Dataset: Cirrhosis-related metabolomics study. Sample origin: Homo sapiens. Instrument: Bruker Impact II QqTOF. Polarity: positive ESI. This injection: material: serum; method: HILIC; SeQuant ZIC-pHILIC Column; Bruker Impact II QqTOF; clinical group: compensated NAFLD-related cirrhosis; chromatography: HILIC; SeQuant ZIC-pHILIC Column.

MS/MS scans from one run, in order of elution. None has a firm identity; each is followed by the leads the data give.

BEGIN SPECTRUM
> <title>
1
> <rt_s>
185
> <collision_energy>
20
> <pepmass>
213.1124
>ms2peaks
  69.070 : 3
  89.060 : 100 <C4H9O2+>
  90.063 : 6
  93.071 : 4
  107.070 : 8 <C4H11O3+>
  133.086 : 36 <C6H13O3+ (C5H4O lost)>
  151.098 : 6
  177.091 : 5 <C11H13O2+ (2 H2O lost)>
  195.123 : 36
  198.149 : 5
END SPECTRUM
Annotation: Best ion formula, uncertain: C11H17O4+. Possibly formed in the source. Confidence 0.80.

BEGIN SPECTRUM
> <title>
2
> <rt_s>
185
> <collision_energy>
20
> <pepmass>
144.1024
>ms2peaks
  69.033 : 39 <C4H5O+ (C3H9NO lost)>
  126.092 : 100 <C7H12NO+ (H2O lost)>
END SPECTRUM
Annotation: Composition C7H14NO2+; not identified further. Confidence 0.99.

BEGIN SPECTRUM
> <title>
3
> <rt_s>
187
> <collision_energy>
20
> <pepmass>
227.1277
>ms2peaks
  67.055 : 16 <C5H7+>
  79.054 : 34 <C6H7+>
  81.070 : 37 <C6H9+>
  93.069 : 18 <C7H9+>
  95.085 : 83 <C7H11+>
  97.101 : 14 <C7H13+>
  105.071 : 32 <C8H9+>
  109.101 : 14 <C8H13+>
  114.091 : 49
  123.080 : 100 <C8H11O+>
  151.076 : 31 <C9H11O2+ (C3H8O2 lost)>
  191.108 : 25 <C12H15O2+ (2 H2O lost)>
  227.128 : 24 <C12H19O4+ (precursor)>
END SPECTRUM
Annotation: Ion C12H19O4+, likely [M+H]+ of C12H18O4; structure open. Confidence 0.82.

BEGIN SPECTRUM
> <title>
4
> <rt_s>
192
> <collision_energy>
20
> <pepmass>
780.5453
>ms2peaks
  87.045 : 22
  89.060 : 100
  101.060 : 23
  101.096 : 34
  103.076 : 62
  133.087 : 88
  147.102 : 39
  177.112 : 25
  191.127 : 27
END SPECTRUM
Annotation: By mass alone: 89.060 C4H9O2+, 87.045 C4H7O2+. Possible markers: 89.060 (polyethylene glycol unit). The spectrum may be mixed.

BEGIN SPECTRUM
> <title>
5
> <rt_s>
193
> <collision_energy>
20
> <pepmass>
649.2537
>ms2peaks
  89.060 : 100
  103.038 : 35 <C4H7O3+>
  103.076 : 32 <C5H11O2+>
  133.087 : 90
  177.112 : 34
  263.148 : 29 <C12H23O6+>
  299.138 : 42
  335.224 : 50 <C20H31O4+>
  388.273 : 35
  649.255 : 52 <C36H38N2NaO8+ (precursor)>
END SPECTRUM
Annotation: Best ion formula, uncertain: C36H38N2NaO8+. The call may need more than this one scan. Confidence 0.64.
Ranked candidates for C18H19NO4 [2M+Na]+: Coumarin 314, CCOC(=O)c1cc2cc3c4c(c2oc1=O)CCCN4CCC3 0.30; something else 0.70

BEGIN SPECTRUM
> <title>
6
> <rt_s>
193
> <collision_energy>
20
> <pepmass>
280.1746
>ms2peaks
  79.054 : 14 <C6H7+>
  81.070 : 22 <C6H9+>
  85.029 : 11 <C4H5O2+>
  95.085 : 40 <C7H11+>
  105.070 : 7 <C8H9+>
  109.065 : 6 <C7H9O+>
  121.065 : 11 <C8H9O+>
  123.081 : 100 <C8H11O+>
  124.085 : 12
  138.063 : 6
  139.075 : 6 <C8H11O2+>
  141.092 : 14 <C8H13O2+>
  149.060 : 8 <C9H9O2+>
  151.076 : 31 <C9H11O2+>
  155.071 : 7
  156.076 : 9
  167.070 : 9 <C9H11O3+>
  169.087 : 30 <C9H13O3+>
  174.084 : 6
  187.097 : 20 <C9H15O4+ (C3H11NO2 lost)>
  225.112 : 12
  227.128 : 55 <C12H19O4+ (2 H2O + NH3 lost)>
  228.129 : 9
  243.123 : 16
  245.138 : 17 <C12H21O5+ (H2O + NH3 lost)>
END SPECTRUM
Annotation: Ion C12H26NO6+, likely [M+NH4]+ of C12H22O6; structure open. Another ion of the same compound would help confirm this. Confidence 0.87.

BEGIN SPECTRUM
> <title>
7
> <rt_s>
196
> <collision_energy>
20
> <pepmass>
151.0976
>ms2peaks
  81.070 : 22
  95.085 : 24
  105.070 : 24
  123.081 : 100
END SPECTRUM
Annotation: Best ion formula, uncertain: C6H15O4+. Another ion of the same compound would help confirm this. Much of the strong signal is not assigned to this ion. The spectrum may be mixed.

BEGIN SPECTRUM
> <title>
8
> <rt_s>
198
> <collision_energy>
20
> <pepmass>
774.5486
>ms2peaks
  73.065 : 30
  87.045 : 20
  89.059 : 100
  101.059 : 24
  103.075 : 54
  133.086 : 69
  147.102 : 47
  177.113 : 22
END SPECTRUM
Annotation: By mass alone: 89.059 C4H9O2+, 87.045 C4H7O2+. Possible markers: 89.059 (polyethylene glycol unit). The spectrum may be mixed.
